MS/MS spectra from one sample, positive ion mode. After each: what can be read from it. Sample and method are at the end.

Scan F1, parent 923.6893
strong (>30%): 114.0916 [C6H12NO+] 923.6896 [precursor]
medium (5-30%): 96.0813 [C6H10N+] 209.1648 [C12H21N2O+] 226.1910 [C12H24N3O+] 227.1752 [C12H23N2O2+] 228.1592 [C12H22NO3+] 322.2484 340.2587 [C16H32N6O2+•] 341.2433 [C18H33N2O4+]
What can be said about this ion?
Likely formula C48H90N8O9 ([M+H]+, ion C48H91N8O9+). Confidence 0.87. Collision energy 27.5.
Possible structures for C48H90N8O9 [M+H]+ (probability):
22% NCCCCCC(=O)NCCCCCC(=O)NCCCCCC(=O)NCCCCCC(=O)NCCCCCC(=O)NCCCCCC(=O)NCCCCCC(=O)NCCCCCC(=O)O (in silico)
78% not listed

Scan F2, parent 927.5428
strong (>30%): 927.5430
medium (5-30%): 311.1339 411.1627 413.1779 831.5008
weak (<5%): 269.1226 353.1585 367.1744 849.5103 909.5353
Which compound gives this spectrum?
Neutral losses: H2O to 909.5353. Formula: undetermined. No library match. Collision energy 27.5.

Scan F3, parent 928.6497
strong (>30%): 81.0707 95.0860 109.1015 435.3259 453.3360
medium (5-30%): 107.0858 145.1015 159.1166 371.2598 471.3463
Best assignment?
Small ions: 159.1166 C12H15+, 145.1015 C11H13+, 109.1015 C8H13+, 107.0858 C8H11+, 95.0860 C7H11+. Formula: undetermined. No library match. Collision energy 27.5.

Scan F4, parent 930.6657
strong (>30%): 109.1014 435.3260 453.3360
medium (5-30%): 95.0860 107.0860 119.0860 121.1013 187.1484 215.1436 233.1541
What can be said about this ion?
Small ions: 121.1013 C9H13+, 119.0860 C9H11+, 109.1014 C8H13+, 107.0860 C8H11+, 95.0860 C7H11+. Formula: undetermined. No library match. Collision energy 27.5.

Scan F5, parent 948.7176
strong (>30%): 89.0603 [C4H9O2+] 948.7182 [precursor]
medium (5-30%): 71.0863 [C5H11+] 73.0654 [C4H9O+] 85.1019 [C6H13+] 87.0447 [C4H7O2+] 133.0860 [C6H13O3+] 177.1120 [C8H17O4+] 931.6896
weak (<5%): 341.3423 [C22H45O2+]
Annotation?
Likely formula C48H98O16 ([M+NH4]+, ion C48H102NO16+). Confidence 0.85. Collision energy 27.5.
Possible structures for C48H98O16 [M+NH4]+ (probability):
48% CCCCCCCCCCCCCCCCCCOCCOCCOCCOCCOCCOCCOCCOCCOCCOCCOCCOCCOCCOCCOCCO
52% not listed

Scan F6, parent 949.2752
strong (>30%): 133.0285 [C8H5O2+] 301.0707 [C16H13O6+] 325.1071 [C19H17O5+]
medium (5-30%): 137.0599 [C8H9O2+] 149.0598 [C9H9O2+] 165.0549 [C9H9O3+] 175.0391 [C10H7O3+] 177.0546 [C10H9O3+] 487.1604 [C25H27O10+] 787.2230 [C41H39O16+]
Identity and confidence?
Ion formula probably C47H49O21+. Confidence 0.58. Collision energy 27.5.

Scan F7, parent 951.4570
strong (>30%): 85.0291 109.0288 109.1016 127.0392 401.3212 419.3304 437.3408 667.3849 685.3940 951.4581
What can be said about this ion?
Small ions: 127.0392 C6H7O3+, 109.1016 C8H13+, 109.0288 C6H5O2+, 85.0291 C4H5O2+. Formula: undetermined. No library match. Collision energy 27.5.

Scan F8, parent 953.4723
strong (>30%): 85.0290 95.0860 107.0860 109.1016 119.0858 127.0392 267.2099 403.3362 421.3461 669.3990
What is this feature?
Small ions: 127.0392 C6H7O3+, 119.0858 C9H11+, 109.1016 C8H13+, 107.0860 C8H11+, 95.0860 C7H11+, 85.0290 C4H5O2+. Formula: undetermined. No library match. Collision energy 27.5.

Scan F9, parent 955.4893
strong (>30%): 97.0289 [C5H5O2+]
medium (5-30%): 69.0343 [C4H5O+] 71.0499 [C4H7O+] 107.0860 [C8H11+] 109.1015 [C8H13+] 125.0964 [C8H13O+] 143.1067 [C8H15O2+] 157.0496 [C7H9O4+] 183.0287 [C8H7O5+] 437.3424 [C30H45O2+]
Annotation?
[M+H]+ of C48H74O19; a weak lead is CC(=O)OC1C(OC(=O)CC(=O)O)COC(OC2CCC34CC35CCC3(C)C(C6(C)CCC(C(C)(C)O)O6)C(O)CC3(C)C5CC(OC3OC(CO)C(O)C(O)C3O)C4C2(C)C)C1OC(C)=O or something close to it. Class: Steroids and steroid derivatives. Confidence 0.63. Collision energy 27.5.
Possible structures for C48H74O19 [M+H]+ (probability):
63% CC(=O)OC1C(OC(=O)CC(=O)O)COC(OC2CCC34CC35CCC3(C)C(C6(C)CCC(C(C)(C)O)O6)C(O)CC3(C)C5CC(OC3OC(CO)C(O)C(O)C3O)C4C2(C)C)C1OC(C)=O
37% not listed

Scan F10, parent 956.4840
strong (>30%): 449.3060 [C30H41O3+] 467.3156 [C30H43O4+]
medium (5-30%): 85.0292 [C4H5O2+] 95.0860 [C7H11+] 109.1017 [C8H13+] 141.0185 [C6H5O4+] 233.1174 [C14H17O3+] 243.1377 [C16H19O2+] 261.1488 [C16H21O3+] 625.3355
What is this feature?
Ion formula probably C47H74NO19+. Confidence 0.84. Collision energy 27.5.

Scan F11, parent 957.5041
strong (>30%): 455.3518 [C30H47O3+] 473.3627 [C30H49O4+]
medium (5-30%): 85.0291 [C4H5O2+] 141.0182 [C6H5O4+] 175.1481 [C13H19+] 189.1639 [C14H21+] 437.3420 [C30H45O2+] 613.3729 [C36H53O8+] 631.3839 [C36H55O9+] 649.3937 [C36H57O10+]
Best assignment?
Likely formula C48H76O19 ([M+H]+, ion C48H77O19+). Confidence 0.88. Collision energy 27.5.
Possible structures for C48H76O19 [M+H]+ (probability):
7% CC1OC(OC2C(OC3C(OC4CCC5(C)C(CCC6(C)C5CC=C5C7CC(C)(C)CC(O)C7(C)CC(=O)C56C)C4(C)CO)OC(C(=O)O)C(O)C3O)OC(CO)C(O)C2O)C(O)C(O)C1O
4% CC1OC(OC2C(OC3C(OC4CCC5(C)C(CCC6(C)C5C(=O)C=C5C7CC(C)(C)CC(O)C7(C)CCC56C)C4(C)CO)OC(C(=O)O)C(O)C3O)OC(CO)C(O)C2O)C(O)C(O)C1O
89% not listed

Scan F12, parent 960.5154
strong (>30%): 85.0291 [C4H5O2+] 95.0861 [C7H11+] 107.0860 [C8H11+] 109.1016 [C8H13+] 119.0858 [C9H11+] 145.1012 [C11H13+] 401.3203 [C30H41+] 419.3311 [C30H43O+] 479.3522 [C32H47O3+] 497.3640 [C32H49O4+]
Identity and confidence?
Likely formula C47H74O19 ([M+NH4]+, ion C47H78NO19+). Confidence 0.83. Collision energy 27.5.

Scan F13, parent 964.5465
strong (>30%): 125.0962 [C8H13O+] 143.1067 [C8H15O2+] 437.3413 [C30H45O2+] 455.3517 [C30H47O3+]
medium (5-30%): 71.0499 [C4H7O+] 107.0859 [C8H11+] 123.1170 [C9H15+] 141.1274 [C9H17O+] 419.3303 [C30H43O+] 473.3620 [C30H49O4+]
Which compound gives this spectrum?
Likely formula C47H78O19 ([M+NH4]+, ion C47H82NO19+). Confidence 0.98. Collision energy 27.5.
Possible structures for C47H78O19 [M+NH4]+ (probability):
7% Astragaloside VI, CC(C)(O)C1CCC(C)(C2C(O)CC3(C)C4CC(OC5OC(CO)C(O)C(O)C5O)C5C(C)(C)C(OC6OCC(O)C(O)C6OC6OC(CO)C(O)C(O)C6O)CCC56CC46CCC23C)O1
7% CC(C)(OC1OC(CO)C(O)C(O)C1O)C1CCC(C)(C2C(O)CC3(C)C4CC(OC5OC(CO)C(O)C(O)C5O)C5C(C)(C)C(OC6OCC(O)C(O)C6O)CCC56CC46CCC23C)O1
86% not listed

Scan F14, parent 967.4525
strong (>30%): 95.0861 [C7H11+] 109.1016 [C8H13+] 435.3255 [C30H43O2+] 453.3365 [C30H45O3+] 683.3796 [C39H55O10+] 701.3887 [C39H57O11+]
medium (5-30%): 81.0708 [C6H9+] 107.0858 [C8H11+] 119.0860 [C9H11+] 175.1482 [C13H19+]
What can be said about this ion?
Ion formula probably C48H71O20+. Confidence 0.75. Collision energy 27.5.

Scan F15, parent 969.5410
strong (>30%): 85.0291 [C4H5O2+] 95.0861 [C7H11+] 141.0182 [C6H5O4+] 423.3623 [C30H47O+]
medium (5-30%): 71.0500 [C4H7O+] 109.1016 [C8H13+] 121.1014 [C9H13+] 201.1639 [C15H21+] 203.1797 [C15H23+] 405.3520 [C30H45+]
Which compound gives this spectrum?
[M+H]+ of C50H80O18; a weak lead is CC(=O)OC1CC(C)(C)CC2C3=CCC4C5(C)CCC(OC6OC(C(=O)O)C(O)C(O)C6OC6OC(CO)C(O)C(O)C6OC6OC(C)C(O)C(O)C6O)C(C)(C)C5CCC4(C)C3(C)CCC12C or something close to it. Confidence 0.50. Collision energy 27.5.

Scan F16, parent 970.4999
strong (>30%): 109.1016 [C8H13+] 421.3465 [C30H45O+] 687.4100 [C39H59O10+]
medium (5-30%): 81.0706 [C6H9+] 95.0861 [C7H11+] 121.1013 [C9H13+] 217.1589 [C15H21O+] 403.3359 [C30H43+] 439.3571 [C30H47O2+] 669.4001 [C39H57O9+]
Which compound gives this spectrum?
Ion formula probably C48H76NO19+. Confidence 0.84. Collision energy 27.5.

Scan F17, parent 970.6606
strong (>30%): 109.1016 [C8H13+] 145.1012 [C11H13+] 187.1482 [C14H19+] 215.1429 [C15H19O+] 477.3362 [C32H45O3+] 495.3469 [C32H47O4+]
medium (5-30%): 81.0706 [C6H9+] 95.0861 [C7H11+] 119.0858 [C9H11+] 435.3265 [C30H43O2+]
What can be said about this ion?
Ion formula probably C56H92NO12+. Class: Prenol lipids. Confidence 0.60. Collision energy 27.5.

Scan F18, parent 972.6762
strong (>30%): 81.0706 [C6H9+] 95.0861 [C7H11+] 107.0860 [C8H11+] 109.1016 [C8H13+] 119.0857 [C9H11+] 121.1014 [C9H13+] 145.1012 [C11H13+] 401.3202 [C30H41+] 419.3307 [C30H43O+] 479.3517 [C32H47O3+]
Identity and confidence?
Ion formula probably C56H94NO12+. Confidence 0.60. Collision energy 27.5.

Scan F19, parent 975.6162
strong (>30%): 975.6163 [precursor]
weak (<5%): 461.2517 [C21H37N2O9+] 463.2678 553.3527 [C34H49O6+] 897.5863 [C51H81N2O11+] 915.5961 [C51H83N2O12+]
Which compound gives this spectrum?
Ion formula probably C53H87N2O14+. Confidence 0.64. Collision energy 27.5.
Possible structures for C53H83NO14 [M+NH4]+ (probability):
30% 001, RAD, COC1CC2CCC(C)C(O)(O2)C(=O)C(=O)N2CCCCC2C(=O)OC(C(C)CC2CCC(OCCO)C(OC)C2)CC(=O)C(C)C=C(C)C(O)C(OC)C(=O)C(C)CC(C)C=CC=CC=C1C
70% not listed

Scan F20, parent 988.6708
strong (>30%): 81.0706 [C6H9+] 93.0704 [C7H9+] 95.0860 [C7H11+] 107.0859 [C8H11+] 109.1015 [C8H13+] 119.0857 [C9H11+] 121.1014 [C9H13+] 145.1012 [C11H13+] 419.3304 [C30H43O+] 479.3521 [C32H47O3+]
Which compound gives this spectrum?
Likely formula C56H90O13 ([M+NH4]+, ion C56H94NO13+). Confidence 0.78. Collision energy 27.5.

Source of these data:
Organism listed for the study: Astragalus membranaceus
Mass spectrometer: Q Exactive
Data set: Reference metabolome of Astragalus membranaceus, several tissues, redundant spectra removed
